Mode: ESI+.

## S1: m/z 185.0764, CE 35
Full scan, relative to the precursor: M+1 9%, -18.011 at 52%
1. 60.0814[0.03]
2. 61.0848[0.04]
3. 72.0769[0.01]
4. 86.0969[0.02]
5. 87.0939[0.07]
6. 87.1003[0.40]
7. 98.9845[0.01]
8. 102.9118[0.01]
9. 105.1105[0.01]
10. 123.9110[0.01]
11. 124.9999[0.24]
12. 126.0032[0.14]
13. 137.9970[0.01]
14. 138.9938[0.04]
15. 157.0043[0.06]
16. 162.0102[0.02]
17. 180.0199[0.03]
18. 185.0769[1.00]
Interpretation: The ion is C5H15NO4P+. The selected precursor is its M+1 isotope peak. Elutes at 12.9 min.

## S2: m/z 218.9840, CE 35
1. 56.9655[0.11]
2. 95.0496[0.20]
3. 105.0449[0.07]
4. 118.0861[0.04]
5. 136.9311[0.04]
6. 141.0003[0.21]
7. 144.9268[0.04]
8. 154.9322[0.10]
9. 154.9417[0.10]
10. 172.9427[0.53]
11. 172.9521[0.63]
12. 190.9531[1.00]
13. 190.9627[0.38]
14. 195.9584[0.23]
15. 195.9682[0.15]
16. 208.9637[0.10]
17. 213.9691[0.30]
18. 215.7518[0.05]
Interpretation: Reads as inorganic or metal-containing ion. Estimated probability 0.80. The spectrum may be mixed. Elutes at 16.8 min.

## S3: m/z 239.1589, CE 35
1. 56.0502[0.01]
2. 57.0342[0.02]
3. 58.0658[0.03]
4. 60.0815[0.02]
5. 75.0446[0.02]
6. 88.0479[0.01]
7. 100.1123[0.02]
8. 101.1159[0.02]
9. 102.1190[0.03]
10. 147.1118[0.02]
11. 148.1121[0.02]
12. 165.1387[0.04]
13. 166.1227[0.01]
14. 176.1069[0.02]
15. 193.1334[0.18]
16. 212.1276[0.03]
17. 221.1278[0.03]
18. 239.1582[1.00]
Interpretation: Low-mass fragments fit 165.1387 C10H17N2+, 148.1121 C10H14N+, 100.1123 C6H14N+, 75.0446 C3H7O2+. The spectrum may be mixed. Elutes at 10.5 min.

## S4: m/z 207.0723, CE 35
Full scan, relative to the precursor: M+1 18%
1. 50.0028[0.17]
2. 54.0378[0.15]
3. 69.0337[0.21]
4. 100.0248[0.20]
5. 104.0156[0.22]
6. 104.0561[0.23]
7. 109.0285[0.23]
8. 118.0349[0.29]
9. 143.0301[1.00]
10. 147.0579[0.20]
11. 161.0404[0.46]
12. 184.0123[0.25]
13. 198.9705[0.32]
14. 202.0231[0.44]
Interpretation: Low-mass fragments fit 109.0285 C6H5O2+, 69.0337 C4H5O+. Elutes at 15.8 min.

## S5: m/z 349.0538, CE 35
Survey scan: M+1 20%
1. 97.0288[0.09] "C5H5O2+"
2. 137.0457[1.00]
Interpretation: Likely Inosine-5'-monophosphate, O=c1nc[nH]c2c1ncn2C1OC(COP(=O)(O)O)C(O)C1O (C10H13N4O8P, [M+H]+). Class: Purine nucleotides. Estimated probability 0.88. Elutes at 13.2 min.
Ranked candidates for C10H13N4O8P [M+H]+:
- Inosine-5'-monophosphate, O=c1nc[nH]c2c1ncn2C1OC(COP(=O)(O)O)C(O)C1O, p=0.88
- none of these, p=0.12

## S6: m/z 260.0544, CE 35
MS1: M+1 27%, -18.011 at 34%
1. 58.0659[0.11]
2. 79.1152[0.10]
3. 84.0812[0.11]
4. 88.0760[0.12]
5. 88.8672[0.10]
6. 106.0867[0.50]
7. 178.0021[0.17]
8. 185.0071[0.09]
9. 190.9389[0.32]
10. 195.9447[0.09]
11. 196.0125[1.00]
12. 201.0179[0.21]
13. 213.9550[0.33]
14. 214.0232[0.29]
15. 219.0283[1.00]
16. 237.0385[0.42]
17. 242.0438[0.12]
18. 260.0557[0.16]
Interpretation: Precursor loses H2O to 242.0438. Low-mass fragments fit 106.0867 C4H12NO2+, 88.0760 C4H10NO+. Elutes at 10.8 min.

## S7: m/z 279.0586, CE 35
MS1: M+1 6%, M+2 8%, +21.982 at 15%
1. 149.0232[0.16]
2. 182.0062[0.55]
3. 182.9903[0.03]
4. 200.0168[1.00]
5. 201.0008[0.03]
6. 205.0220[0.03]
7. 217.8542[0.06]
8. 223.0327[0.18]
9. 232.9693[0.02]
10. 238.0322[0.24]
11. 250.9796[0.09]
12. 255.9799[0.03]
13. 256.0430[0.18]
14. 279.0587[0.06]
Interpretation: Candidate ion formulas, none certain: C5H16N2O9P+ (49% of fragment height). Low-mass fragments fit 149.0232 C8H5O3+. Elutes at 12.1 min.

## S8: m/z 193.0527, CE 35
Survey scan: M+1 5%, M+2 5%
1. 55.0186[0.02]
2. 61.0114[0.01]
3. 63.0270[0.13] "C2H7S+"
4. 73.0290[0.41] "C3H5O2+"
5. 75.0269[0.56] "C3H7S+"
6. 85.0289[0.10] "C4H5O2+"
7. 91.0395[0.01]
8. 103.0215[0.30] "C4H7OS+ loss of C3H6O3"
9. 113.0235[0.12] "C5H5O3+ loss of C2H8OS"
10. 121.0319[0.11] "C4H9O2S+ loss of C3H4O2"
11. 131.0339[0.29] "C5H7O4+ loss of C2H6S"
12. 193.0528[1.00] "C7H13O4S+ precursor"
Interpretation: C7H13O4S+; most likely C7H13O4S as [M]+. No structure assigned. Estimated probability 0.84. Elutes at 11.3 min.
Ranked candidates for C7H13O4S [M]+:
- C[S+](C)CC(=O)OCCC(=O)O (in silico), p=0.20
- none of these, p=0.80

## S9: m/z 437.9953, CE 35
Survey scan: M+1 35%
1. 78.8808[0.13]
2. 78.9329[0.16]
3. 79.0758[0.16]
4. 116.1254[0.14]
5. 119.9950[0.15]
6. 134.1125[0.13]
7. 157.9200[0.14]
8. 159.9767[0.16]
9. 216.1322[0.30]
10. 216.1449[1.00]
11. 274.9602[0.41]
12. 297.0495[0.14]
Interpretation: Reads as inorganic or metal-containing ion. A better scan would help confirm this. Estimated probability 0.78. Elutes at 17.0 min.

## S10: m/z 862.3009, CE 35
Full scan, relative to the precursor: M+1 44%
1. 61.0291[0.06] "C2H5O2+"
2. 69.0341[0.10] "C4H5O+"
3. 73.0292[0.09] "C3H5O2+"
4. 85.0289[1.00] "C4H5O2+"
5. 91.0395[0.06] "C3H7O3+"
6. 97.0288[0.19] "C5H5O2+"
7. 99.0444[0.05] "C5H7O2+"
8. 109.0287[0.06] "C6H5O2+"
9. 115.0392[0.11] "C5H7O3+"
10. 127.0390[0.36] "C6H7O3+"
11. 133.0494[0.33] "C5H9O4+"
12. 145.0494[0.92] "C6H9O4+"
13. 163.0600[0.20] "C6H11O5+"
14. 179.0548[0.54] "C6H11O6+"
15. 197.0654[0.06] "C6H13O7+"
16. 271.0816[0.03]
17. 289.0918[0.05] "C12H17O8+"
18. 325.1123[0.66]
Interpretation: Best ion formula, uncertain: C30H56NO27+. Estimated probability 0.51. Elutes at 12.7 min.

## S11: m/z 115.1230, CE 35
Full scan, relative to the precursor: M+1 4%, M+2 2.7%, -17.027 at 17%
1. 55.0550[0.08] "C4H7+ loss of C2H8N2"
2. 72.0815[1.00] "C4H10N+ loss of C2H5N"
3. 98.0969[0.07] "C6H12N+ loss of NH3"
4. 115.1233[0.12] "C6H15N2+ precursor"
Interpretation: C6H15N2+; most likely C6H14N2 as [M+H]+. No structure assigned. Estimated probability 0.74. Elutes at 13.1 min.
Ranked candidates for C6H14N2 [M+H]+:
- 2,4,5-trimethylimidazolidine, CC1NC(C)C(C)N1, p=0.05
- 2-methyl-1,3-diazepane, CC1NCCCCN1, p=0.04
- N'-ethenylbutane-1,4-diamine, C=CNCCCCN, p=0.04
- 2-(aziridin-1-yl)-2-methylpropan-1-amine, CC(C)(CN)N1CC1, p=0.03
- none of these, p=0.84

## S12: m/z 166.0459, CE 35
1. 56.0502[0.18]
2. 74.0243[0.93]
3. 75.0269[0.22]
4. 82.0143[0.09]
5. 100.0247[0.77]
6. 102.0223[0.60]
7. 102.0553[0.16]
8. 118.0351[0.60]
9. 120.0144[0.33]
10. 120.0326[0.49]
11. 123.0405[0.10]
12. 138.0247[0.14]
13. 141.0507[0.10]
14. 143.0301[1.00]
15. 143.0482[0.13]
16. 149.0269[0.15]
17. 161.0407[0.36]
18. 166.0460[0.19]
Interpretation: Reads as magnesium adduct ion (MgC5H8N3O2+). Estimated probability 0.66. The spectrum may be mixed. Elutes at 10.5 min.

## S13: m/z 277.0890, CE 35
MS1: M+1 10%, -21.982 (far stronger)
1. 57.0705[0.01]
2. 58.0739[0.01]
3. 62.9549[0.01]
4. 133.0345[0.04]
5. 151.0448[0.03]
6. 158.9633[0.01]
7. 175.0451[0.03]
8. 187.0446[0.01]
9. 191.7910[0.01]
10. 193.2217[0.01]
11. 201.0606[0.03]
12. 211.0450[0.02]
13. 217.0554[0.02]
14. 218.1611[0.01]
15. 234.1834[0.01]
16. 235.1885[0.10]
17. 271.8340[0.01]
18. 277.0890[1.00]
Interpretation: The ion is C9H18NaO8+. This ion alone may not settle the call. Elutes at 10.7 min.

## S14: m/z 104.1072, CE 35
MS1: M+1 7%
1. 57.0342[0.02] "C3H5O+ loss of C2H9N"
2. 58.0658[0.09] "C3H8N+ loss of C2H6O"
3. 60.0815[0.15] "C3H10N+ loss of C2H4O"
4. 78.9278[0.01]
5. 86.0605[0.09]
6. 104.1073[1.00] "C5H14NO+ precursor"
Interpretation: Best ion formula, uncertain: C5H14NO+. Class: Organonitrogen compounds. Possibly formed in the source. Estimated probability 0.89. Elutes at 11.1 min.

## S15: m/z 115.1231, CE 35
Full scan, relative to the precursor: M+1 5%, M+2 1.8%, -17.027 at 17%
1. 55.0550[0.09] "C4H7+ loss of C2H8N2"
2. 72.0814[1.00] "C4H10N+ loss of C2H5N"
3. 98.0968[0.07] "C6H12N+ loss of NH3"
4. 115.1232[0.08] "C6H15N2+ precursor"
Interpretation: C6H15N2+; most likely C6H14N2 as [M+H]+. No structure assigned. Estimated probability 0.74. Elutes at 16.1 min.
Ranked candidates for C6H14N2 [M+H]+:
- 2,4,5-trimethylimidazolidine, CC1NC(C)C(C)N1, p=0.05
- 2-methyl-1,3-diazepane, CC1NCCCCN1, p=0.04
- N'-ethenylbutane-1,4-diamine, C=CNCCCCN, p=0.04
- 2-(aziridin-1-yl)-2-methylpropan-1-amine, CC(C)(CN)N1CC1, p=0.03
- none of these, p=0.84

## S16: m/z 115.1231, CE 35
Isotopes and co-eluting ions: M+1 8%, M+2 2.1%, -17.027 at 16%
1. 55.0549[0.09] "C4H7+ loss of C2H8N2"
2. 70.0657[0.02]
3. 72.0814[1.00] "C4H10N+ loss of C2H5N"
4. 98.0968[0.07] "C6H12N+ loss of NH3"
5. 115.1231[0.11] "C6H15N2+ precursor"
Interpretation: C6H15N2+; most likely C6H14N2 as [M+H]+. No structure assigned. Estimated probability 0.74. Elutes at 13.6 min.
Ranked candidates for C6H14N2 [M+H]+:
- 2,4,5-trimethylimidazolidine, CC1NC(C)C(C)N1, p=0.05
- 2-methyl-1,3-diazepane, CC1NCCCCN1, p=0.04
- N'-ethenylbutane-1,4-diamine, C=CNCCCCN, p=0.04
- 2-(aziridin-1-yl)-2-methylpropan-1-amine, CC(C)(CN)N1CC1, p=0.03
- none of these, p=0.84

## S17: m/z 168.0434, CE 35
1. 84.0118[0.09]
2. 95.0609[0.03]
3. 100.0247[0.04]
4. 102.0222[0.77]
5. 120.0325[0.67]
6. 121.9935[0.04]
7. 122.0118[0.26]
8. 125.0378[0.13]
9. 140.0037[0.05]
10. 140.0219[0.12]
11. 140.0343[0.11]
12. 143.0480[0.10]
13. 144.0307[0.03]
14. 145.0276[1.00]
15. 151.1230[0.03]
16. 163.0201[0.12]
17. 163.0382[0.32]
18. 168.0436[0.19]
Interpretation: Precursor loses HNCO to 125.0378. Elutes at 13.2 min.

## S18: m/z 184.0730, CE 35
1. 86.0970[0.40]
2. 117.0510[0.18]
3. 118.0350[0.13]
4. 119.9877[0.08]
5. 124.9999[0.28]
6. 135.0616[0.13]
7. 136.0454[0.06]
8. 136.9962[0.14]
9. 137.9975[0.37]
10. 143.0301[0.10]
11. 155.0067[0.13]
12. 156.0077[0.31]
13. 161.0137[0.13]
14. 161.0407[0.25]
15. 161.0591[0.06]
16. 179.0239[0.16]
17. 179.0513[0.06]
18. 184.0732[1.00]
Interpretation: Best ion formula, uncertain: C5H15NO4P+. This spectrum alone may not be enough to confirm it. Much of the strong signal is not assigned to this ion. The spectrum may be mixed. Elutes at 16.8 min.

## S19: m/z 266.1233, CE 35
1. 58.9775[0.02]
2. 60.0814[0.03]
3. 71.9372[0.02]
4. 73.0290[0.05] "C3H5O2+"
5. 78.9756[0.02]
6. 86.0971[0.05] "C5H12N+"
7. 104.1073[0.90] "C5H14NO+"
8. 121.0576[0.02]
9. 127.0603[0.02]
10. 132.1020[0.19] "C6H14NO2+"
11. 191.0246[0.05]
12. 204.8444[0.02]
13. 216.9688[0.06]
14. 220.0517[0.03]
15. 243.0671[0.03]
16. 249.1957[0.04]
17. 261.0244[0.03]
18. 266.1231[1.00] "C10H20NO7+ precursor"
Interpretation: Best ion formula, uncertain: C10H20NO7+. This spectrum alone may not be enough to confirm it. Estimated probability 0.60. Elutes at 11.8 min.
Ranked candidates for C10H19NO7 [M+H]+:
- O=C(O)CCCNCC1(O)OCC(O)C(O)C1O, p=0.10
- 1-[(3-carboxypropyl)amino]-1-deoxy-fructofuranose, O=C(O)CCCNCC1(O)OC(CO)C(O)C1O, p=0.09
- none of these, p=0.81

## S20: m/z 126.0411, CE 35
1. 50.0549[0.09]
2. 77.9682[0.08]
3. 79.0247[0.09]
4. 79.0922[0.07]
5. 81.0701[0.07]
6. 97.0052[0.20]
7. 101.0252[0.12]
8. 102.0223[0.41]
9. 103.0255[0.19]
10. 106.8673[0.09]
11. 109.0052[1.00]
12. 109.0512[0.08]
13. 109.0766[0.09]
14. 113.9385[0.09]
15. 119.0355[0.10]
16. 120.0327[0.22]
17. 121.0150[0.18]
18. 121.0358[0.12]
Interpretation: No confident match or formula. The spectrum may be mixed. Elutes at 14.8 min.

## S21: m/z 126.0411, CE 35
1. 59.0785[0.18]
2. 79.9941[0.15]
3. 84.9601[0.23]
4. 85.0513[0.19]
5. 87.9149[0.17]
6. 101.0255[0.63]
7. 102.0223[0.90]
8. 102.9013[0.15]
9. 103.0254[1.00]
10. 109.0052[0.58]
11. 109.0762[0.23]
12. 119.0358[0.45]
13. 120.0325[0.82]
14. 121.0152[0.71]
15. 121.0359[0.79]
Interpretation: No confident match or formula. Elutes at 16.8 min.

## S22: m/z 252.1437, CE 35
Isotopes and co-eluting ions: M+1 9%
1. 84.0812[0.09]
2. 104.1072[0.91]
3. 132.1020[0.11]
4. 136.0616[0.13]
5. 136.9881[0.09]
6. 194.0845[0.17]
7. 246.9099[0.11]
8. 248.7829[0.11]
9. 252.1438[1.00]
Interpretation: Candidate ion formulas, none certain: C10H22NO6+ (48% of fragment height). If C10H22NO6+: assigned ions: 136.0616 C4H10NO4+, 132.1020 C6H14NO2+, 104.1072 C5H14NO+, 84.0812 C5H10N+. Elutes at 15.2 min.

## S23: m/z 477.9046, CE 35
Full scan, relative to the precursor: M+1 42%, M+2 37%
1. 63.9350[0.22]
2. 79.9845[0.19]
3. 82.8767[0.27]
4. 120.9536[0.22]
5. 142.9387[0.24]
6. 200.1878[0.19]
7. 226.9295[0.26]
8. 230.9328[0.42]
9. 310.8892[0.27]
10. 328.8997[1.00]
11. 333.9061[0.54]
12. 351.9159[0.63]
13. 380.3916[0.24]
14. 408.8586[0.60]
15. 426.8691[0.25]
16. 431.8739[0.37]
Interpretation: Reads as inorganic or metal-containing ion. Estimated probability 0.65. Elutes at 15.1 min.

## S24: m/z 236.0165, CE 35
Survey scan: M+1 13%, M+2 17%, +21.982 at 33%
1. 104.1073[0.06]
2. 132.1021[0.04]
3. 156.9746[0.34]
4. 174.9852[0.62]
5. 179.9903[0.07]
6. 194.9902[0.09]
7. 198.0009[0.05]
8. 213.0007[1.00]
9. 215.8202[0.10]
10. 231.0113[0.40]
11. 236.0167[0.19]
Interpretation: Best ion formula, uncertain: C8H7NNaO6+. This ion alone may not settle the call. Much of the strong signal is not assigned to this ion. Elutes at 13.0 min.

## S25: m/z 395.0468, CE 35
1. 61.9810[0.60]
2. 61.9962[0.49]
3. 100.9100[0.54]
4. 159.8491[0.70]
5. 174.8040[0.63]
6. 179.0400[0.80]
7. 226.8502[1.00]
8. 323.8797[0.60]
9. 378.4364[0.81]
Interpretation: Reads as inorganic or metal-containing ion. Estimated probability 0.65. Elutes at 10.6 min.

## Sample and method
Instrument: Q Exactive
Preparation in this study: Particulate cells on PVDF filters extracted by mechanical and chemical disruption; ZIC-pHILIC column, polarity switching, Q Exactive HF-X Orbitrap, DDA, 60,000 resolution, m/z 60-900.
This injection: treatment: 13C7,15N-labelled homarine; time: 96 hours; material: marine particulate matter on filter; setting: Puget Sound seawater, 8 m depth, summer; latitude and longitude as deposited: 48.15 N, 123.01 W; dose: 90 nM; method: HILIC positive mode DDA
Project: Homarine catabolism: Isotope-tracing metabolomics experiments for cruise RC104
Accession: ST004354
